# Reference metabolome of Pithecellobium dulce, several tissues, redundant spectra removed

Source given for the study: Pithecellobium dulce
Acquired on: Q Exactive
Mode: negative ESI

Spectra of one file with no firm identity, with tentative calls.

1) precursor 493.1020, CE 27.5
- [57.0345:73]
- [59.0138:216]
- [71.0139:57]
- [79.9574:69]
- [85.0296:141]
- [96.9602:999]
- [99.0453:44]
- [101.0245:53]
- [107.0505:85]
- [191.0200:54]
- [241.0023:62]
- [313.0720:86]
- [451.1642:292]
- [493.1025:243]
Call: Best ion formula, uncertain: C19H25O13S-.
Annotated peaks: 493.1025 = C19H25O13S- (precursor); 313.0720 = C17H13O6- (C2H12O7S lost); 241.0023 = C6H9O8S-; 191.0200 = C6H7O7-; 107.0505 = C7H7O-; 101.0245 = C4H5O3-; 99.0453 = C5H7O2-; 96.9602 = HO4S-; 85.0296 = C4H5O2-; 71.0139 = C3H3O2-; 59.0138 = C2H3O2-; 57.0345 = C3H5O-

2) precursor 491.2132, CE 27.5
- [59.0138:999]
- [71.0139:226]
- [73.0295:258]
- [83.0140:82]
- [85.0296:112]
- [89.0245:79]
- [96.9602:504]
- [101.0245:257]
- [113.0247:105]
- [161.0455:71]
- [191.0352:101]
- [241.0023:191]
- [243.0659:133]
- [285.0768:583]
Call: C22H35O12-; most likely C22H36O12 as [M-H]-. No structure assigned.
Annotated peaks: 243.0659 = C14H11O4-; 191.0352 = C10H7O4-; 161.0455 = C6H9O5-; 113.0247 = C5H5O3-; 101.0245 = C4H5O3-; 89.0245 = C3H5O3-; 85.0296 = C4H5O2-; 83.0140 = C4H3O2-; 73.0295 = C3H5O2-; 71.0139 = C3H3O2-; 59.0138 = C2H3O2-

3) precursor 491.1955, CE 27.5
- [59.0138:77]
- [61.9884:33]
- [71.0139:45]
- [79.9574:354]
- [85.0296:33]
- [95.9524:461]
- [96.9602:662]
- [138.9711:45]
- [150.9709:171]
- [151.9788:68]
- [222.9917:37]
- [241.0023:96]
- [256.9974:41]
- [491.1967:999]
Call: Candidate ion formulas, none certain: C22H35O10S- (score 0.80, explains 97%). Top candidate: [M-H]- of C22H36O10S. Under C22H35O10S-: assigned ions: 256.9974 C6H9O9S-, 241.0023 C6H9O8S-, 222.9917 C6H7O7S-, 150.9709 C3H3O5S-, 138.9711 C2H3O5S-, 96.9602 HO4S-, 85.0296 C4H5O2-, 71.0139 C3H3O2-, 59.0138 C2H3O2-. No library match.
